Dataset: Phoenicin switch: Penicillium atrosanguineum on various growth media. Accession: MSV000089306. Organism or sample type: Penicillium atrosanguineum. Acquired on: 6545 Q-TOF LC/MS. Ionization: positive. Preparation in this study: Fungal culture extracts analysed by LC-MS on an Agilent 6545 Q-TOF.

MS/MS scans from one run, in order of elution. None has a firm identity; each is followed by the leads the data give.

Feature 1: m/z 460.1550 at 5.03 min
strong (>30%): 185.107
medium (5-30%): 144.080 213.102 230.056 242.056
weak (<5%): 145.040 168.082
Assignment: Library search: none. Candidate ion formulas, none certain: C18H26N3O11+ (score 0.47, explains 100%). Low-mass fragments fit 144.080 C10H10N+.

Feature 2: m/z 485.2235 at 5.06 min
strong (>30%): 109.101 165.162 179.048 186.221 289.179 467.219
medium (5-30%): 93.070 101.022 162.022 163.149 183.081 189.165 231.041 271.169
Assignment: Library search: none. No confident formula. Low-mass fragments fit 163.149 C12H19+, 109.101 C8H13+, 93.070 C7H9+.

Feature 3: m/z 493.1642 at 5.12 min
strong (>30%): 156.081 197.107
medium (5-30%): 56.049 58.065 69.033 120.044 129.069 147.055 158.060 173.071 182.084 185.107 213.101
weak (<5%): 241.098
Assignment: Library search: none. Candidate ion formulas, none certain: C19H29N2O13+ (score 0.19, explains 94%). Low-mass fragments fit 156.081 C11H10N+, 129.069 C10H9+, 58.065 C3H8N+, 56.049 C3H6N+.

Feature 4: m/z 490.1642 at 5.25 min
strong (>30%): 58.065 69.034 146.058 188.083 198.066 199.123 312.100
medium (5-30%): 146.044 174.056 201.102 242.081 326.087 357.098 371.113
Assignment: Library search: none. No confident formula. Low-mass fragments fit 58.065 C3H8N+.

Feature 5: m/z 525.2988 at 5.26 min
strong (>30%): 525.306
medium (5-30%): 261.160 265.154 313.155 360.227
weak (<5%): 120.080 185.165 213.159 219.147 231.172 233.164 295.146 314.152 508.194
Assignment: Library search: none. Candidate ion formulas, none certain: C27H45N2O6S+ (score 0.10, explains 84%). Low-mass fragments fit 120.080 C8H10N+.

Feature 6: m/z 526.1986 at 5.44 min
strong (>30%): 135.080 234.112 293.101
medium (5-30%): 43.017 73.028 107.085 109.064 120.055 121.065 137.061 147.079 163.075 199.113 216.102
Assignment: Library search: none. No confident formula. Low-mass fragments fit 121.065 C8H9O+, 107.085 C8H11+, 73.028 C3H5O2+, 43.017 C2H3O+.

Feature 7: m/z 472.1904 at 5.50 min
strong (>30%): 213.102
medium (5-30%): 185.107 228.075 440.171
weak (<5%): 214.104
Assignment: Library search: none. Candidate ion formulas, none certain: C20H30N3O10+ (score 0.13, explains 86%).

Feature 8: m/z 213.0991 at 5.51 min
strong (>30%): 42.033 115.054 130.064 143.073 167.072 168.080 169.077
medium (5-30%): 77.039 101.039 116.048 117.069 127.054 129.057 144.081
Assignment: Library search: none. No confident formula. Low-mass fragments fit 144.081 C10H10N+, 130.064 C9H8N+, 117.069 C9H9+, 115.054 C9H7+, 101.039 C8H5+, 77.039 C6H5+, 42.033 C2H4N+.

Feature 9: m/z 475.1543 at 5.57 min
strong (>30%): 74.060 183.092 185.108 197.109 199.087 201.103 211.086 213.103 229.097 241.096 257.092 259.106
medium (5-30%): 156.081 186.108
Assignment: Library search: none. Candidate ion formulas, none certain: C19H27N2O12+ (score 0.31, explains 91%). Low-mass fragments fit 156.081 C11H10N+, 74.060 C3H8NO+.

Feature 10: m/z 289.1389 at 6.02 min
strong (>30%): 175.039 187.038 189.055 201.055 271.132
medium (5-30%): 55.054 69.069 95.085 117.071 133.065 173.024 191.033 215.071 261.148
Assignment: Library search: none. No confident formula. Low-mass fragments fit 95.085 C7H11+, 69.069 C5H9+, 55.054 C4H7+.

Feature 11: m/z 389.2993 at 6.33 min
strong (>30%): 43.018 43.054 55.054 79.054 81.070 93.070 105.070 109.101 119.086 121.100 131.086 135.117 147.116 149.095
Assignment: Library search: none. Candidate ion formulas, none certain: C20H41N2O5+ (score 0.33, explains 95%). Low-mass fragments fit 147.116 C11H15+, 135.117 C10H15+, 131.086 C10H11+, 119.086 C9H11+, 109.101 C8H13+, 105.070 C8H9+, 93.070 C7H9+, 81.070 C6H9+, 79.054 C6H7+, 55.054 C4H7+, 43.054 C3H7+, 43.018 C2H3O+.

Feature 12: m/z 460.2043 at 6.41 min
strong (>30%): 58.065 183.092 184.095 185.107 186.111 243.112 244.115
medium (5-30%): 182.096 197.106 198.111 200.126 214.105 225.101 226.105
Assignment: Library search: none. No confident formula. Low-mass fragments fit 58.065 C3H8N+.

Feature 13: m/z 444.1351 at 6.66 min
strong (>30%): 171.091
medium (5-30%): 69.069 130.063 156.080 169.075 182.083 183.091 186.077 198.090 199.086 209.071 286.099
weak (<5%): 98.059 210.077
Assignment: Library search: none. No confident formula. Low-mass fragments fit 171.091 C11H11N2+, 156.080 C11H10N+, 69.069 C5H9+.

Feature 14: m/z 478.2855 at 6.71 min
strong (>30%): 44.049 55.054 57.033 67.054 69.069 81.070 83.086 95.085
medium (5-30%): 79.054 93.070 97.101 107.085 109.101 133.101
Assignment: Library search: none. No confident formula. Low-mass fragments fit 133.101 C10H13+, 109.101 C8H13+, 107.085 C8H11+, 97.101 C7H13+, 95.085 C7H11+, 93.070 C7H9+, 83.086 C6H11+, 81.070 C6H9+, 79.054 C6H7+, 69.069 C5H9+, 67.054 C5H7+, 57.033 C3H5O+, 55.054 C4H7+, 44.049 C2H6N+.

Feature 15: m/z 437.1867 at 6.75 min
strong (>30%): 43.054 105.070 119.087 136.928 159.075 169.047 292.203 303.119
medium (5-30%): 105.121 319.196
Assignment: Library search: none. No confident formula. Low-mass fragments fit 105.070 C8H9+, 43.054 C3H7+.

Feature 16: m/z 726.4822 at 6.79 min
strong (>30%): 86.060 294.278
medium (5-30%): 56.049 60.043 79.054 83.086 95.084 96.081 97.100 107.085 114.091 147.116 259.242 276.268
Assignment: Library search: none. No confident formula. Low-mass fragments fit 147.116 C11H15+, 107.085 C8H11+, 96.081 C6H10N+, 86.060 C4H8NO+, 83.086 C6H11+, 79.054 C6H7+, 60.043 C2H6NO+, 56.049 C3H6N+.

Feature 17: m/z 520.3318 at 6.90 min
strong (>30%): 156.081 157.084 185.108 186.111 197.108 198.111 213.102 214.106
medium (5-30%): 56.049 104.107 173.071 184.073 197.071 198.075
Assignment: Ion formula probably C22H50NO12+. This spectrum alone may not be enough to confirm it.

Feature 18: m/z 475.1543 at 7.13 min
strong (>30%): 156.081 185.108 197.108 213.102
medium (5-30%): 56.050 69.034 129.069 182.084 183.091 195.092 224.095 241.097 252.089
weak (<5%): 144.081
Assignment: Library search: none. Candidate ion formulas, none certain: C19H27N2O12+ (score 0.26, explains 97%). Low-mass fragments fit 156.081 C11H10N+, 129.069 C10H9+, 69.034 C4H5O+, 56.050 C3H6N+.

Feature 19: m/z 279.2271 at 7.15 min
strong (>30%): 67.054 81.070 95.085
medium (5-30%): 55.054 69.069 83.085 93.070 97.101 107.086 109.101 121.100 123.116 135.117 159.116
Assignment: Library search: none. No confident formula. Low-mass fragments fit 97.101 C7H13+, 83.085 C6H11+, 69.069 C5H9+, 67.054 C5H7+, 55.054 C4H7+.

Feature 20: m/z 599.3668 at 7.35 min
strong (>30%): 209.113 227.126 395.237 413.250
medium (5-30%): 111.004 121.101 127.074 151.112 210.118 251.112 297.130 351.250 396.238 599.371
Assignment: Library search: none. No confident formula. Low-mass fragments fit 151.112 C10H15O+, 121.101 C9H13+.

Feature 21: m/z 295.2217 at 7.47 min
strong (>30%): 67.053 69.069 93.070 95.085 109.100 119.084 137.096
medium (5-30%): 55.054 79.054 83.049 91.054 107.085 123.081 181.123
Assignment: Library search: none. No confident formula. Low-mass fragments fit 95.085 C7H11+, 93.070 C7H9+, 91.054 C7H7+, 79.054 C6H7+, 69.069 C5H9+, 55.054 C4H7+.

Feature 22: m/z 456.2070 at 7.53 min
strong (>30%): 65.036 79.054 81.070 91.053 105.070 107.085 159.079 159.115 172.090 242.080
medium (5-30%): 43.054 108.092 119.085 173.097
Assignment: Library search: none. No confident formula. Low-mass fragments fit 119.085 C9H11+, 107.085 C8H11+, 105.070 C8H9+, 81.070 C6H9+, 79.054 C6H7+, 43.054 C3H7+.

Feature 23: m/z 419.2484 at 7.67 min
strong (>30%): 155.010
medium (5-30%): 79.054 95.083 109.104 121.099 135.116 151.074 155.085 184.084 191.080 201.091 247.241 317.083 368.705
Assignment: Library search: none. No confident formula. Low-mass fragments fit 155.085 C12H11+, 135.116 C10H15+, 79.054 C6H7+.

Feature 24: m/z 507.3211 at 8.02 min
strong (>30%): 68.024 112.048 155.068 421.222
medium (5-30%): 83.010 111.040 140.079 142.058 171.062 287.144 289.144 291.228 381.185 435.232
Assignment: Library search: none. No confident formula. Low-mass fragments fit 68.024 C2H2N3+.

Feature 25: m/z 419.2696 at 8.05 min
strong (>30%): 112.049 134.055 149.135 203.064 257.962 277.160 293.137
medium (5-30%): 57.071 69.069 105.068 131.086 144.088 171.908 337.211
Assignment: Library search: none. No confident formula. Low-mass fragments fit 112.049 C4H6N3O+, 57.071 C4H9+.

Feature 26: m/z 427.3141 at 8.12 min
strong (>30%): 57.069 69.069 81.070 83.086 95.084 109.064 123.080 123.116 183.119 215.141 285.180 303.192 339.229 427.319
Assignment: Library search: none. Candidate ion formulas, none certain: C23H43N2O5+ (score 0.59, explains 71%); C26H44NaO3+ (score 0.23, explains 85%). Top candidate: [M+H]+ of C23H42N2O5. Under C23H43N2O5+: assigned ions: 339.229 C18H31N2O4+, 303.192 C14H27N2O5+, 285.180 C14H25N2O4+, 123.080 C8H11O+, 109.064 C7H9O+, 83.086 C6H11+, 81.070 C6H9+, 69.069 C5H9+, 57.069 C4H9+.

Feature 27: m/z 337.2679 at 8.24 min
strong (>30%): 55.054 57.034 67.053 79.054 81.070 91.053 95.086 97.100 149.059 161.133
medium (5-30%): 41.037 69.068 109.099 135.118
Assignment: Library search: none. No confident formula. Low-mass fragments fit 161.133 C12H17+, 135.118 C10H15+, 95.086 C7H11+, 81.070 C6H9+, 79.054 C6H7+, 57.034 C3H5O+, 55.054 C4H7+.

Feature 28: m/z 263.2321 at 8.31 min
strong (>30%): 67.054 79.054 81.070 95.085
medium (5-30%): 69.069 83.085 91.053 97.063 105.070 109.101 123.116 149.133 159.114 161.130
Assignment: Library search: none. Candidate ion formulas, none certain: C13H31N2O3+ (score 0.22, explains 62%).

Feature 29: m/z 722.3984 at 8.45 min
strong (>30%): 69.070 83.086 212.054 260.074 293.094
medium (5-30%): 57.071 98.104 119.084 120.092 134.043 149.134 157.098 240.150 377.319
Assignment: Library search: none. No confident formula. Low-mass fragments fit 83.086 C6H11+, 69.070 C5H9+, 57.071 C4H9+.
